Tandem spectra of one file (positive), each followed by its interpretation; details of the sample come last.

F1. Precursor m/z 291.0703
above 50% of base peak: 159.028 [C5H4N4NaO+ (C5H8O4 lost)]
20-50%: 291.069 [C10H12N4NaO5+ (precursor)]
5-20%: 84.081 [C5H10N+], 132.084
below 5%: 85.029, 86.097, 97.029 [C5H5O2+ (C5H7N4NaO3 lost)], 111.044, 116.071, 133.032, 175.002, 185.092, 190.026, 250.047
Call: [M+Na]+ of C10H12N4O5, probably Inosine, O=c1nc[nH]c2c1ncn2C1OC(CO)C(O)C1O. (p = 0.72). It comes off at 0.3 min.
Chance of each structure for C10H12N4O5 [M+Na]+: Inosine, O=c1nc[nH]c2c1ncn2C1OC(CO)C(O)C1O: 0.72 | O=C1N=CN=C2C1C=NN2C1OC(CO)C(O)C1O: 0.04 | not listed: 0.24

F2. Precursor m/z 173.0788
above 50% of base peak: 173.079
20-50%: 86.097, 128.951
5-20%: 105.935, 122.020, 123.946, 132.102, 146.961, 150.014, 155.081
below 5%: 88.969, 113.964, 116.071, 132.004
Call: Fragments with one fitting formula: 116.071 C5H10NO2+. It comes off at 0.3 min.

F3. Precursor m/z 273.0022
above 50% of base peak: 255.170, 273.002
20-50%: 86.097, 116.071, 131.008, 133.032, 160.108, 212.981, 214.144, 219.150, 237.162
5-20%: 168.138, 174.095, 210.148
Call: Mass differences fit C2H4O2 to 212.981. It comes off at 0.4 min.

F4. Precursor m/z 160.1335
above 50% of base peak: 101.060 [C5H9O2+ (C3H9N lost)], 160.133 [C8H18NO2+ (precursor)]
20-50%: 83.050 [C5H7O+ (C3H11NO lost)]
5-20%: 102.092 [C5H12NO+ (C3H6O lost)]
Call: C8H18NO2+; most likely C8H18NO2 as [M]+. No structure assigned. (p = 0.71). It comes off at 0.3 min.
Chance of each structure for C8H18NO2 [M]+: (2-hydroxy-4-oxopentyl)-trimethylazanium, CC(=O)CC(O)C[N+](C)(C)C: 0.46 | not listed: 0.54

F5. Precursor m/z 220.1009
above 50% of base peak: 88.040 [C3H6NO2+ (C6H12OS lost)]
20-50%: 90.056 [C3H8NO2+ (C6H10OS lost)], 162.058 [C6H12NO2S+ (C3H6O lost)]
5-20%: 116.035 [C4H6NO3+ (C5H12S lost)], 184.097 [C9H14NO3+ (H4S lost)], 202.107
below 5%: 85.065, 124.076 [C7H10NO+ (C2H8O2S lost)], 133.032, 142.086, 142.123 [C8H16NO+ (CH2O2S lost)], 162.075, 174.094, 220.099 [C9H18NO3S+ (precursor)]
Call: C9H18NO3S+; most likely C9H17NO3S as [M+H]+. No structure assigned. Class: Carboxylic acids and derivatives. (p = 0.82). It comes off at 0.4 min.
Chance of each structure for C9H17NO3S [M+H]+: CSCCC(NCCC(C)=O)C(=O)O (in silico): 0.17 | CC(=O)CC(C)NC(CCS)C(=O)O: 0.13 | not listed: 0.70

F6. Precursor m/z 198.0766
above 50% of base peak: 180.066 [C9H10NO3+ (H2O lost)], 198.076 [C9H12NO4+ (precursor)]
5-20%: 126.022, 138.055 [C7H8NO2+ (C2H4O2 lost)], 150.055 [C8H8NO2+ (CH4O2 lost)], 152.038, 162.055 [C9H8NO2+ (2 H2O lost)]
below 5%: 108.012, 110.072, 117.058, 137.047, 140.071, 152.071 [C8H10NO2+ (CH2O2 lost)], 166.050
Call: C9H12NO4+; most likely C9H11NO4 as [M+H]+. No structure assigned. (p = 0.89). It comes off at 0.4 min.
Chance of each structure for C9H11NO4 [M+H]+: 3-hydroxy-2-(4-hydroxyanilino)propanoic acid, O=C(O)C(CO)Nc1ccc(O)cc1: 0.22 | O=C(O)c1ccc(O)c(NCCO)c1 (in silico): 0.11 | not listed: 0.67

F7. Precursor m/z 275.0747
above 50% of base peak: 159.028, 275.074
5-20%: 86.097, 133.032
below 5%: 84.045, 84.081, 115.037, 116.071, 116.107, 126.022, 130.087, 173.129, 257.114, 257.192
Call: Not annotated. It comes off at 0.3 min.

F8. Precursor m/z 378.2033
above 50% of base peak: 116.071 [C5H10NO2+], 136.076 [C8H10NO+], 263.139 [C14H19N2O3+ (C5H9NO2 lost)]
20-50%: 246.113 [C14H16NO3+ (C5H12N2O2 lost)], 279.134 [C14H19N2O4+ (C5H9NO lost)]
5-20%: 100.076 [C5H10NO+], 119.049 [C8H7O+], 120.081 [C8H10N+], 147.044 [C9H7O2+], 215.139 [C10H19N2O3+ (C9H9NO2 lost)], 217.134 [C13H17N2O+ (C6H11NO4 lost)], 218.118 [C13H16NO2+ (C6H12N2O3 lost)], 361.175, 378.203 [C19H28N3O5+ (precursor)]
Call: [M+H]+ of C19H27N3O5; a weak lead is Val-Tyr-Pro, CC(C)C(N)C(=O)NC(Cc1ccc(O)cc1)C(=O)N1CCCC1C(=O)O or something close to it. Class: Carboxylic acids and derivatives. (p = 0.52). It comes off at 0.4 min.
Chance of each structure for C19H27N3O5 [M+H]+: Val-Tyr-Pro, CC(C)C(N)C(=O)NC(Cc1ccc(O)cc1)C(=O)N1CCCC1C(=O)O: 0.13 | NCCCCC(=O)NC(Cc1ccc(O)cc1)C(=O)N1CCCC1C(=O)O (in silico): 0.11 | Tyr-Val-Pro, CC(C)C(NC(=O)C(N)Cc1ccc(O)cc1)C(=O)N1CCCC1C(=O)O: 0.07 | not listed: 0.69

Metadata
Source: Mus musculus
Instrument: Q Exactive
Health: healthy
Time: day 47
Extract: methanol-water (4:1)
Treatment: iron-supplemented diet (0.6% Fe)
Material: feces
Method: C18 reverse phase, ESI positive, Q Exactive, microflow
Dataset: 09182020 Mouse diet study microflow
